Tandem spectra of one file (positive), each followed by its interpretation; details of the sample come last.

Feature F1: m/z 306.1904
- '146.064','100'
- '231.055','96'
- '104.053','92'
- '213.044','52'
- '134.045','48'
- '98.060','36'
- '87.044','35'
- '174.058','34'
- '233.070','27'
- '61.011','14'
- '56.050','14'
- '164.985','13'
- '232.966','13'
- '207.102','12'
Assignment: Composition C14H28NO6+; not identified further. A better scan would help confirm this. Much of the strong signal is not assigned to this ion. Eluted at 0.9 min.

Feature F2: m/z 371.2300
- '89.060','100' "C4H9O2+"
- '133.086','66' "C6H13O3+"
- '140.068','49'
- '91.058','25'
- '327.201','20' "C14H31O8+"
- '73.029','18' "C3H5O2+"
- '177.112','17' "C8H17O4+"
- '285.010','14'
- '73.047','11'
- '87.044','10' "C4H7O2+"
- '209.079','6'
- '185.115','4'
- '287.832','3'
- '203.023','3'
Assignment: Tentatively Octaethylene glycol, OCCOCCOCCOCCOCCOCCOCCOCCO (C16H34O9, [M+H]+). Class: Organooxygen compounds. (p = 0.50). Eluted at 0.9 min.
Chance of each structure for C16H34O9 [M+H]+: Octaethylene glycol, OCCOCCOCCOCCOCCOCCOCCOCCO, p=50%; other, p=50%

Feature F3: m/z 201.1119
- '125.060','100' "C7H9O2+"
- '95.049','100' "C6H7O+"
- '128.951','92'
- '146.961','69'
- '183.102','67' "C10H15O3+"
- '185.081','66' "C9H13O4+"
- '155.071','57' "C8H11O3+"
- '99.044','56' "C5H7O2+"
- '167.070','52' "C9H11O3+"
- '165.091','43' "C10H13O2+"
- '139.075','43' "C8H11O2+"
- '135.946','38'
- '71.050','38' "C4H7O+"
- '158.962','38'
Assignment: Likely formula C10H16O4 ([M+H]+, ion C10H17O4+). (p = 0.87). Eluted at 0.9 min.

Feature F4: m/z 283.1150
- '283.115','100' "C12H20NaO6+ precursor"
- '89.060','99' "C4H9O2+"
- '133.086','47' "C6H13O3+"
- '239.149','29'
- '169.036','20'
- '73.029','10' "C3H5O2+"
- '177.112','9' "C8H17O4+"
- '97.065','9' "C6H9O+"
- '87.044','8' "C4H7O2+"
- '223.095','7' "C10H16NaO4+"
- '121.029','7' "C7H5O2+"
- '265.105','2'
- '195.123','2'
- '90.063','2'
Assignment: Ion formula probably C12H20NaO6+. (p = 0.52). Eluted at 0.9 min.

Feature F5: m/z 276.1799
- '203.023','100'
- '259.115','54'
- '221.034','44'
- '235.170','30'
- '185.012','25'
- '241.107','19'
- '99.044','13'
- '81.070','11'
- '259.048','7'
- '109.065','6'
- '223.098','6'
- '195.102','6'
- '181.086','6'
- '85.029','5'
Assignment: Ion formula probably C13H26NO5+. A better scan would help confirm this. Much of the strong signal is not assigned to this ion. Eluted at 0.9 min.

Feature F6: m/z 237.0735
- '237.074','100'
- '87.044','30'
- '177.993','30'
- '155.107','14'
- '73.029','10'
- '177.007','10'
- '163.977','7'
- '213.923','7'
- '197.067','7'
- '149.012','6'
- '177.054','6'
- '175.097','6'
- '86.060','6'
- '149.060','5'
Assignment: Ion formula probably C10H14NaO5+. A better scan would help confirm this. Eluted at 0.9 min.

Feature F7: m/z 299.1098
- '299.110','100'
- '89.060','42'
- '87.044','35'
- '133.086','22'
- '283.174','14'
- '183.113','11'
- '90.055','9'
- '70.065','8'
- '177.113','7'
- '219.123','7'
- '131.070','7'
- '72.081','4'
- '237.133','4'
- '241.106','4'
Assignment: Fragments with one fitting formula: 90.055 C3H8NO2+, 89.060 C4H9O2+, 87.044 C4H7O2+, 72.081 C4H10N+, 70.065 C4H8N+. Eluted at 0.9 min.

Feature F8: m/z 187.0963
- '141.091','100' "C8H13O2+"
- '81.070','61' "C6H9+"
- '127.075','48' "C7H11O2+"
- '99.081','47' "C6H11O+"
- '123.081','40' "C8H11O+"
- '109.065','37' "C7H9O+"
- '164.985','34'
- '169.086','29' "C9H13O3+"
- '95.086','22' "C7H11+"
- '151.076','19' "C9H11O2+"
- '126.063','15'
- '113.964','13'
- '126.091','13'
- '163.940','13'
Assignment: Composition C9H15O4+; not identified further. A better scan would help confirm this. (p = 0.98). Eluted at 0.9 min.

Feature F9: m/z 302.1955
- '102.092','100' "C5H12NO+"
- '302.196','63' "C15H28NO5+ precursor"
- '123.117','27' "C9H15+"
- '151.039','16' "C8H7O3+"
- '89.024','8' "C3H5O3+"
- '81.070','7' "C6H9+"
- '62.061','7' "C2H8NO+"
- '123.044','6' "C7H7O2+"
- '103.095','5'
- '139.039','4'
- '269.100','4'
- '128.107','3'
- '84.081','3'
- '89.060','2'
Assignment: Tentatively CC1(C)CC(OC(=O)CCC(=O)O)CC(C)(C)N1CCO (C15H27NO5, [M+H]+). (p = 0.63). Eluted at 1.0 min.
Chance of each structure for C15H27NO5 [M+H]+: CC1(C)CC(OC(=O)CCC(=O)O)CC(C)(C)N1CCO, p=63%; CC1(C)CC(O)CC(C)(C)N1CCOC(=O)CCC(=O)O, p=5%; CCON1C(C)(C)CC(OC(=O)CCC(=O)O)CC1(C)C, p=4%; CC(O)N1C(C)(C)CC(OC(=O)CCC(=O)O)CC1(C)C, p=3%; other, p=25%

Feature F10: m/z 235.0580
- '235.058','100' "C10H12NaO5+ precursor"
- '155.107','16'
- '199.097','14'
- '103.039','11' "C4H7O3+"
- '87.044','10' "C4H7O2+"
- '89.060','7' "C4H9O2+"
- '95.049','7' "C6H7O+"
- '153.091','6'
- '181.086','5'
- '97.065','5' "C6H9O+"
- '86.060','4'
- '141.055','4' "C7H9O3+"
- '179.107','4'
- '177.007','4'
Assignment: Ion formula probably C10H12NaO5+. Another ion of the same compound would help confirm this. (p = 0.70). Eluted at 1.0 min.

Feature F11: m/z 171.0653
- '125.060','100' "C7H9O2+"
- '97.065','80' "C6H9O+"
- '111.044','65' "C6H7O2+"
- '148.977','29'
- '153.055','21' "C8H9O3+"
- '89.071','15'
- '149.012','15'
- '157.013','14'
- '130.967','13'
- '72.045','9'
- '126.063','9'
- '143.070','8' "C7H11O3+"
- '171.065','6' "C8H11O4+ precursor"
- '125.961','6'
Assignment: Likely formula C8H10O4 ([M+H]+, ion C8H11O4+). (p = 0.86). Eluted at 1.0 min.

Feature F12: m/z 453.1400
- '139.039','100' "C7H7O3+"
- '123.044','51' "C7H7O2+"
- '291.086','31' "C15H15O6+"
- '165.055','21' "C9H9O3+"
- '147.044','14' "C9H7O2+"
- '292.089','7'
- '140.043','7'
- '207.065','5' "C11H11O4+"
- '140.068','5'
- '124.047','4'
- '169.050','4' "C8H9O4+"
- '151.039','2'
- '273.075','2'
- '161.060','2'
Assignment: [M+H]+ of C21H24O11; a weak lead is Catechin 7-O-glucopyranoside, OCC1OC(Oc2cc(O)c3c(c2)OC(c2ccc(O)c(O)c2)C(O)C3)C(O)C(O)C1O or something close to it. Class: Flavonoids. (p = 0.50). Eluted at 1.0 min.
Chance of each structure for C21H24O11 [M+H]+: Catechin 7-O-glucopyranoside, OCC1OC(Oc2cc(O)c3c(c2)OC(c2ccc(O)c(O)c2)C(O)C3)C(O)C(O)C1O, p=50%; Catechin-5-O-glucoside, OCC1OC(Oc2cc(O)cc3c2CC(O)C(c2ccc(O)c(O)c2)O3)C(O)C(O)C1O, p=17%; Catechin 4'-O-glucopyranoside, OCC1OC(Oc2ccc(C3Oc4cc(O)cc(O)c4CC3O)cc2O)C(O)C(O)C1O, p=7%; Catechin 3'-glucoside, OCC1OC(Oc2cc(C3Oc4cc(O)cc(O)c4CC3O)ccc2O)C(O)C(O)C1O, p=5%; other, p=21%

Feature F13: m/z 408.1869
- '167.071','100' "C9H11O3+"
- '211.097','15' "C11H15O4+"
- '229.107','11' "C11H17O5+"
- '168.074','8'
- '193.085','4' "C11H13O3+"
- '183.100','3'
- '303.086','2'
- '181.086','2'
- '85.028','2'
- '225.110','2'
- '166.073','2'
Assignment: [M+NH4]+ of C17H26O10; a weak lead is COc1cc(CC(O)CO)cc(OC)c1OC1OC(CO)C(O)C(O)C1O or something close to it. (p = 0.53). Eluted at 1.0 min.
Chance of each structure for C17H26O10 [M+NH4]+: COc1cc(CC(O)CO)cc(OC)c1OC1OC(CO)C(O)C(O)C1O, p=53%; Todatriol glucoside, COc1cc(CC(O)COC2OC(CO)C(O)C(O)C2O)cc(O)c1OC, p=10%; COc1cc(CC(O)COC2OC(CO)C(O)C(O)C2O)cc(OC)c1O, p=6%; other, p=31%

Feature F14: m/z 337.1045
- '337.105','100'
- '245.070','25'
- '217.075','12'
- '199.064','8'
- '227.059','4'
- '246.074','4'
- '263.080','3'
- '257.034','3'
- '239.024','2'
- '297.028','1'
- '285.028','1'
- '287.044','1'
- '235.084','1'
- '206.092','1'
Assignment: Ion formula probably C18H18NaO5+. A better scan would help confirm this. Eluted at 1.0 min.

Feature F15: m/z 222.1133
- '73.029','100' "C3H5O2+"
- '222.113','82' "C12H16NO3+ precursor"
- '89.060','56'
- '119.049','40' "C8H7O+"
- '58.066','32' "C3H8N+"
- '178.123','29' "C11H16NO+"
- '133.086','21'
- '204.064','17'
- '99.044','16' "C5H7O2+"
- '149.012','14'
- '107.086','14' "C8H11+"
- '195.123','13'
- '149.024','12' "C8H5O3+"
- '105.034','12' "C7H5O+"
Assignment: Likely formula C12H15NO3 ([M+H]+, ion C12H16NO3+). A better scan would help confirm this. (p = 0.79). Eluted at 1.0 min.

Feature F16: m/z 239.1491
- '89.060','100' "C4H9O2+"
- '163.076','48'
- '105.034','45' "C7H5O+"
- '133.086','44' "C6H13O3+"
- '59.050','25' "C3H7O+"
- '195.123','24' "C8H19O5+"
- '73.029','14' "C3H5O2+"
- '239.149','7' "C10H23O6+ precursor"
- '149.060','7'
- '164.079','6'
- '177.993','5'
- '177.112','5' "C8H17O4+"
- '199.064','5'
- '90.063','5'
Assignment: Likely pentaethylene glycol, OCCOCCOCCOCCOCCO or a close isomer (C10H22O6, [M+H]+). Class: Organooxygen compounds. (p = 0.72). Eluted at 1.0 min.
Chance of each structure for C10H22O6 [M+H]+: pentaethylene glycol, OCCOCCOCCOCCOCCO, p=45%; other, p=55%

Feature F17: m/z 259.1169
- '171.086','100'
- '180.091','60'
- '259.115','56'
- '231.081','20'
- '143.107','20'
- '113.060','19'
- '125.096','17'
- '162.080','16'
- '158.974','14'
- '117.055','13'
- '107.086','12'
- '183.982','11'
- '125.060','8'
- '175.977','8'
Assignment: Fragments with one fitting formula: 117.055 C5H9O3+, 113.060 C6H9O2+, 107.086 C8H11+. Eluted at 1.0 min.

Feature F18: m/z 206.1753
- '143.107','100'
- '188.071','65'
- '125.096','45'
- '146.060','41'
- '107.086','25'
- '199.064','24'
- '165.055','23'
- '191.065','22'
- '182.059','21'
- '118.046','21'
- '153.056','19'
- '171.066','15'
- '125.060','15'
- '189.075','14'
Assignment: Likely formula C10H20O3 ([M+NH4]+, ion C10H24NO3+). Much of the strong signal is not assigned to this ion. Eluted at 1.0 min.

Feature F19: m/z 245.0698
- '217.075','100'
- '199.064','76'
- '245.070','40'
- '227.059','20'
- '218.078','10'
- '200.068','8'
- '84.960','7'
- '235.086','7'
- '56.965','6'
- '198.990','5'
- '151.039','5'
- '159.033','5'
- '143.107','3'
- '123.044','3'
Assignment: Likely metal adduct ion. (p = 0.85). Eluted at 1.0 min.

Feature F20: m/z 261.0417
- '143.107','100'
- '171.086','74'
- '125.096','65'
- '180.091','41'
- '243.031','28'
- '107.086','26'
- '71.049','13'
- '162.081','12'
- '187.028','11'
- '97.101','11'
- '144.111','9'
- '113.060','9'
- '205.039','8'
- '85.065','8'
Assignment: Neutral losses: H2O to 243.031. Fragments with one fitting formula: 113.060 C6H9O2+, 107.086 C8H11+, 85.065 C5H9O+, 71.049 C4H7O+. Eluted at 1.0 min.

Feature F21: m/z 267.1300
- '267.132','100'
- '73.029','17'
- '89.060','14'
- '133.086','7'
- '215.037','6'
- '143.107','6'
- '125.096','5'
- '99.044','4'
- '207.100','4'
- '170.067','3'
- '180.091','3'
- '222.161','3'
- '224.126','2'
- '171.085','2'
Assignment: Ranked ion formulas (unconfirmed): C8H19N4O6+, score 0.69. If right, neutral C8H18N4O6, [M+H]+. Assuming C8H19N4O6+: main product ions: 170.067 C4H12NO6+, 133.086 C6H13O3+, 99.044 C5H7O2+, 89.060 C4H9O2+, 73.029 C3H5O2+. Eluted at 1.0 min.

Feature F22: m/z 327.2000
- '89.060','100' "C4H9O2+"
- '133.086','60' "C6H13O3+"
- '283.175','20' "C12H27O7+"
- '177.112','12' "C8H17O4+"
- '73.029','11' "C3H5O2+"
- '87.044','9' "C4H7O2+"
- '140.068','3'
- '125.096','3'
- '98.985','2'
- '255.117','2'
- '257.133','2'
- '166.050','2'
- '203.086','2'
- '134.089','2'
Assignment: Tentatively heptaethylene glycol, OCCOCCOCCOCCOCCOCCOCCO (C14H30O8, [M+H]+). Class: Organooxygen compounds. (p = 0.59). Eluted at 1.0 min.
Chance of each structure for C14H30O8 [M+H]+: heptaethylene glycol, OCCOCCOCCOCCOCCOCCOCCO, p=59%; other, p=41%

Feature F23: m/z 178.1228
- '178.123','100' "C11H16NO+ precursor"
- '119.049','43' "C8H7O+"
- '58.066','18' "C3H8N+"
- '149.012','17'
- '91.054','10' "C7H7+"
- '73.029','10'
- '131.002','5'
- '167.023','5'
- '128.951','4'
- '118.046','4'
- '146.060','4'
- '120.053','4'
- '105.034','3' "C7H5O+"
- '56.965','3'
Assignment: Likely formula C11H16NO ([M]+, ion C11H16NO+). (p = 0.81). Eluted at 1.0 min.
Chance of each structure for C11H16NO [M]+: trimethyl(phenacyl)azanium, C[N+](C)(C)CC(=O)c1ccccc1, p=50%; other, p=50%

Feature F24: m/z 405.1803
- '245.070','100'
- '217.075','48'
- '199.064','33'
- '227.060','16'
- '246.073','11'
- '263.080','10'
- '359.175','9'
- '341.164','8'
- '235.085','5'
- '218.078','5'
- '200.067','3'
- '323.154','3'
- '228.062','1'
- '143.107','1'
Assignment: Ranked ion formulas (unconfirmed): C16H29N4O6S+, score 0.31. Eluted at 1.0 min.

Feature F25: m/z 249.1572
- '249.158','100' "C12H22N2NaO2+ precursor"
- '167.107','14' "C10H15O2+"
- '161.096','8' "C11H13O+"
- '221.068','8'
- '185.117','7'
- '85.065','7' "C5H9O+"
- '203.058','7'
- '207.064','6'
- '179.107','3' "C11H15O2+"
- '113.060','3' "C6H9O2+"
- '195.102','3'
- '137.060','3' "C8H9O2+"
- '121.102','3' "C9H13+"
- '88.076','3' "C4H10NO+"
Assignment: Ion formula probably C12H22N2NaO2+. A better scan would help confirm this. (p = 0.90). Eluted at 1.0 min.

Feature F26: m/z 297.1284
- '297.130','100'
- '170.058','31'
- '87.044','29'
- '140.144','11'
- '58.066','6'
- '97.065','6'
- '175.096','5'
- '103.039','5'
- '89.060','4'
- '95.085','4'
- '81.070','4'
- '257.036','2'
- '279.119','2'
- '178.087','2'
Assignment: Fragments with one fitting formula: 140.144 C9H18N+, 103.039 C4H7O3+, 95.085 C7H11+, 89.060 C4H9O2+, 87.044 C4H7O2+, 81.070 C6H9+, 58.066 C3H8N+. Eluted at 1.1 min.

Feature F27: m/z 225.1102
- '225.110','100' "C10H18NaO4+ precursor"
- '183.100','11' "C8H16NaO3+"
- '207.099','5' "C10H16NaO3+"
- '165.055','3'
- '93.070','2' "C7H9+"
- '125.060','2' "C7H9O2+"
- '113.964','2'
- '155.975','2'
- '73.029','2' "C3H5O2+"
- '200.972','1'
- '121.065','1' "C8H9O+"
- '184.103','1'
- '90.948','1'
- '57.034','1' "C3H5O+"
Assignment: Likely formula C10H18O4 ([M+Na]+, ion C10H18NaO4+). A better scan would help confirm this. (p = 0.78). Eluted at 1.1 min.

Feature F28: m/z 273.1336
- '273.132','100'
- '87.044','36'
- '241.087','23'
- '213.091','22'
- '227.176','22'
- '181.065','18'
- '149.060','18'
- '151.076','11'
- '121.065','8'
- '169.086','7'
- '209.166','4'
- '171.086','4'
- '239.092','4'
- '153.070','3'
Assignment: Fragments with one fitting formula: 121.065 C8H9O+, 87.044 C4H7O2+. Eluted at 1.1 min.

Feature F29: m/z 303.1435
- '303.141','100' "C12H24NaO7+ precursor"
- '137.060','47' "C8H9O2+"
- '89.024','5' "C3H5O3+"
- '151.039','4' "C8H7O3+"
- '138.063','4'
- '102.092','4'
- '115.037','4' "C3H8NaO3+"
- '86.097','3'
- '211.094','2'
- '123.044','2'
- '132.102','1'
- '123.117','1'
- '85.029','1'
- '147.044','1'
Assignment: Ion formula probably C12H24NaO7+. (p = 0.57). Eluted at 1.1 min.

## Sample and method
Sample origin: Homo sapiens
Instrument: Q Exactive
Study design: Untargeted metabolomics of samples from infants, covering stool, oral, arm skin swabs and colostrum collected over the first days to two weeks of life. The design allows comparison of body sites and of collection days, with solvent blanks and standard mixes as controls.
This injection: material: feces; time: day 4; extract: ethanol-water (9:1); method: C18 reverse phase, positive ESI, Q Exactive
Tags: SEED, untargeted metabolomics, fecal
